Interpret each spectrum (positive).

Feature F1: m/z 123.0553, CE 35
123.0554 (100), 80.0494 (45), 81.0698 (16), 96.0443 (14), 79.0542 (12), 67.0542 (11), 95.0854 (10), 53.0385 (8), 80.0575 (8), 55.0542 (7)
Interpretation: Tentatively Nicotinamide, NC(=O)c1cccnc1 (C6H6N2O, [M+H]+). The spectrum may be mixed. Retention 14.9 min.
Fragment ions: 123.0554: C6H7N2O+ precursor; 96.0443: C5H6NO+; 80.0494: C5H6N+; 67.0542: C5H7+; 55.0542: C4H7+; 53.0385: C4H5+
Ranked candidates for C6H6N2O [M+H]+: Nicotinamide, NC(=O)c1cccnc1, p=0.51; none of these, p=0.49

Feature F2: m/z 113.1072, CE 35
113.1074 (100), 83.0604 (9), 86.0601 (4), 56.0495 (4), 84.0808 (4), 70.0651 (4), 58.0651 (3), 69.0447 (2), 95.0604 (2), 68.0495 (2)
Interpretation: Tentatively 1,4-Diazabicyclo[2.2.2]octane, C1CN2CCN1CC2 or a related isomer (C6H12N2, [M+H]+). Retention 14.9 min.
Fragment ions: 113.1074: C6H13N2+ precursor; 84.0808: C5H10N+; 83.0604: C4H7N2+; 70.0651: C4H8N+; 69.0447: C3H5N2+; 68.0495: C4H6N+; 58.0651: C3H8N+; 56.0495: C3H6N+
Ranked candidates for C6H12N2 [M+H]+: 1,4-Diazabicyclo[2.2.2]octane, C1CN2CCN1CC2, p=0.40; none of these, p=0.60

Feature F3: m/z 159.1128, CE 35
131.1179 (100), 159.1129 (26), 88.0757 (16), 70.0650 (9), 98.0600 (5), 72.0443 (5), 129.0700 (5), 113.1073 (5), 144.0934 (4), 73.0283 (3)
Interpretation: [M+H]+ of C7H14N2O2, probably 4-(2-hydroxyethyl)piperazine-1-carbaldehyde, O=CN1CCN(CCO)CC1. Likely class: Diazinanes. Retention 14.9 min.
Fragment ions: 159.1129: C7H15N2O2+ precursor; 131.1179: C6H15N2O+; 113.1073: C6H13N2+; 98.0600: C5H8NO+; 88.0757: C4H10NO+; 72.0443: C3H6NO+; 70.0650: C4H8N+
Ranked candidates for C7H14N2O2 [M+H]+: 4-(2-hydroxyethyl)piperazine-1-carbaldehyde, O=CN1CCN(CCO)CC1, p=0.73; 1-(2-hydroxyethyl)-3-methylpiperazin-2-one, CC1NCCN(CCO)C1=O, p=0.03; none of these, p=0.24

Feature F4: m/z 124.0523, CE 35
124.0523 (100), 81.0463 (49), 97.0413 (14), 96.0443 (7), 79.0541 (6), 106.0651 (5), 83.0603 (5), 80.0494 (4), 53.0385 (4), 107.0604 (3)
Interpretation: Losses from the precursor: HCN to 97.0413, HNCO to 81.0463. Fragments with one fitting formula: 96.0443 C5H6NO+, 80.0494 C5H6N+, 79.0541 C6H7+, 53.0385 C4H5+. Candidate ion formulas, none certain: C3H11NO2P+ (score 0.10, explains 46%). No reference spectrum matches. Retention 14.9 min.

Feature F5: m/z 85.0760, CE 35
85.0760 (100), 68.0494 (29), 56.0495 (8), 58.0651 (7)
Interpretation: C4H9N2+; most likely C4H8N2 as [M+H]+. No structure assigned. Retention 14.9 min.
Fragment ions: 85.0760: C4H9N2+ precursor; 68.0494: C4H6N+; 58.0651: C3H8N+; 56.0495: C3H6N+
Ranked candidates for C4H8N2 [M+H]+: 4-aminobutanenitrile, N#CCCCN, p=0.06; 2-methylpropane-1,3-diimine, CC(C=N)C=N, p=0.04; none of these, p=0.90

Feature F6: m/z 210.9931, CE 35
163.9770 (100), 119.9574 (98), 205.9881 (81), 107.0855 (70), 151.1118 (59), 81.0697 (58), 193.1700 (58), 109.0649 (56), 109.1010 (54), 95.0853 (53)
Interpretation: Reads as inorganic or metal-containing ion. This scan alone may not settle the call. Retention 14.9 min.

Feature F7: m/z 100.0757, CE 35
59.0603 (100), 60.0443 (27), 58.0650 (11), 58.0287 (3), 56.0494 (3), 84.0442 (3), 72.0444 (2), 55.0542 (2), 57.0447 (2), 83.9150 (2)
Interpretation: Ion formula C5H10NO+; adduct and structure open. Some main peaks are unassigned, so the spectrum may be mixed. Retention 14.9 min.

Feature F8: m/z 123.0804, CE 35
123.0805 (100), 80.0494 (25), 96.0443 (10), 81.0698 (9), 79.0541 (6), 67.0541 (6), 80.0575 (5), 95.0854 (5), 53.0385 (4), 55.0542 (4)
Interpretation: C8H11O+; most likely C8H10O as [M+H]+. No structure assigned. The spectrum may be mixed. Retention 14.9 min.

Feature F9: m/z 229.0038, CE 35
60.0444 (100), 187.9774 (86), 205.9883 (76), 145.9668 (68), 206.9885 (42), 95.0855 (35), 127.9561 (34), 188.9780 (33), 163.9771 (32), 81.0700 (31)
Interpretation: Reads as inorganic or metal-containing ion. This scan alone may not settle the call. Retention 14.9 min.

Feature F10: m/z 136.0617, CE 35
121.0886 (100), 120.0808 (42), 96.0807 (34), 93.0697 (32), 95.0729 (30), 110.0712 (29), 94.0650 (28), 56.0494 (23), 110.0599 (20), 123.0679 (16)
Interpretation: Ion formula C5H6N5+; adduct and structure open. This scan alone may not settle the call. Some main peaks are unassigned, so the spectrum may be mixed. Retention 14.9 min.

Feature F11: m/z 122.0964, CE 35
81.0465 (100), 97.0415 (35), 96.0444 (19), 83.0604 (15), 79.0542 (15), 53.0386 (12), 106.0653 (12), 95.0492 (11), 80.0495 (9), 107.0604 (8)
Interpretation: Ion formula C8H12N+; adduct and structure open. This scan alone may not settle the call. Some main peaks are unassigned, so the spectrum may be mixed. Retention 14.9 min.

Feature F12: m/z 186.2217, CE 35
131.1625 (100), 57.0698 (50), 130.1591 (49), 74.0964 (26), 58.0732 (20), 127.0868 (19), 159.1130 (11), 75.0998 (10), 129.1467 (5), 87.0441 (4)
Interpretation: Ion formula C12H28N+; adduct and structure open. Some main peaks are unassigned, so the spectrum may be mixed. Retention 14.9 min.

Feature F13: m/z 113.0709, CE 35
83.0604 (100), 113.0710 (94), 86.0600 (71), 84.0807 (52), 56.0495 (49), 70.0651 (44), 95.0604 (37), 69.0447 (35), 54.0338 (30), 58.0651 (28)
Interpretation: C5H9N2O+; most likely C5H8N2O as [M+H]+. No structure assigned. Retention 14.9 min.
Fragment ions: 113.0710: C5H9N2O+ precursor; 95.0604: C5H7N2+; 86.0600: C4H8NO+; 83.0604: C4H7N2+; 70.0651: C4H8N+; 69.0447: C3H5N2+; 58.0651: C3H8N+; 56.0495: C3H6N+; 54.0338: C3H4N+

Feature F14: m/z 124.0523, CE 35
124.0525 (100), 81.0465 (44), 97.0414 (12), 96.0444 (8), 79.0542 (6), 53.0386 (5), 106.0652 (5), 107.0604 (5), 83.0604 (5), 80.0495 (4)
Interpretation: Losses from the precursor: HNCO to 81.0465. Fragments with one fitting formula: 96.0444 C5H6NO+, 80.0495 C5H6N+, 79.0542 C6H7+, 53.0386 C4H5+. Candidate ion formulas, none certain: C3H11NO2P+ (score 0.09, explains 46%). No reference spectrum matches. The spectrum may be mixed. Retention 15.0 min.

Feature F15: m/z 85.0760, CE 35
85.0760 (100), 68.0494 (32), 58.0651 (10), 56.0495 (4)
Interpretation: C4H9N2+; most likely C4H8N2 as [M+H]+. No structure assigned. Retention 15.0 min.
Fragment ions: 85.0760: C4H9N2+ precursor; 68.0494: C4H6N+; 58.0651: C3H8N+; 56.0495: C3H6N+
Ranked candidates for C4H8N2 [M+H]+: 4-aminobutanenitrile, N#CCCCN, p=0.06; 2-methylpropane-1,3-diimine, CC(C=N)C=N, p=0.04; none of these, p=0.90

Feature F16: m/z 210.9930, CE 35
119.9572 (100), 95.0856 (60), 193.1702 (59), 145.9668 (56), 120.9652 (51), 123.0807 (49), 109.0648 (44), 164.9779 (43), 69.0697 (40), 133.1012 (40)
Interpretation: Reads as inorganic or metal-containing ion. This scan alone may not settle the call. Retention 15.0 min.

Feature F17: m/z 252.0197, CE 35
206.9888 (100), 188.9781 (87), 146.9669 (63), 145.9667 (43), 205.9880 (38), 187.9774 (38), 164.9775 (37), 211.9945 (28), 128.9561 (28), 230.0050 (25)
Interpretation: Reads as inorganic or metal-containing ion. Retention 15.0 min.

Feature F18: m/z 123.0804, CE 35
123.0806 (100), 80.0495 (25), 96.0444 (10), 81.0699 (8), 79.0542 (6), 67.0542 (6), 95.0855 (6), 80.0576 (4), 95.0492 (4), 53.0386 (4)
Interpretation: C8H11O+; most likely C8H10O as [M+H]+. No structure assigned. The spectrum may be mixed. Retention 15.0 min.

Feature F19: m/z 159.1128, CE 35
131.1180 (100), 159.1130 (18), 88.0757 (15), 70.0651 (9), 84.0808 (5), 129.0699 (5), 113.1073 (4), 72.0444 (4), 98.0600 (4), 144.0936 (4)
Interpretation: [M+H]+ of C7H14N2O2, probably 4-(2-hydroxyethyl)piperazine-1-carbaldehyde, O=CN1CCN(CCO)CC1. Likely class: Diazinanes. Retention 15.0 min.
Fragment ions: 159.1130: C7H15N2O2+ precursor; 131.1180: C6H15N2O+; 113.1073: C6H13N2+; 98.0600: C5H8NO+; 88.0757: C4H10NO+; 84.0808: C5H10N+; 72.0444: C3H6NO+; 70.0651: C4H8N+
Ranked candidates for C7H14N2O2 [M+H]+: 4-(2-hydroxyethyl)piperazine-1-carbaldehyde, O=CN1CCN(CCO)CC1, p=0.73; 1-(2-hydroxyethyl)-3-methylpiperazin-2-one, CC1NCCN(CCO)C1=O, p=0.03; none of these, p=0.24

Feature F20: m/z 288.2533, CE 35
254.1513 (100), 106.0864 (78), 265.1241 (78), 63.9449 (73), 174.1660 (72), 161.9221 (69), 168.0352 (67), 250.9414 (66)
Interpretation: C16H34NO3+; most likely C16H33NO3 as [M+H]+. No structure assigned. Some main peaks are unassigned, so the spectrum may be mixed. Retention 15.0 min.

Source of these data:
Organism: Homo sapiens
Mass spectrometer: Thermo Orbitrap Fusion Lumos Tribrid
Method: HILIC positive mode
Material: pre-infusion CD19 CAR-T cells
Clinical group: leukemia
Sample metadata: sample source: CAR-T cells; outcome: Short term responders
Project: Immunometabolic determinants of long-term response in preinfusion CAR-T cells of the leukemia patients receiving CD19 CAR T cell therapy
Accession: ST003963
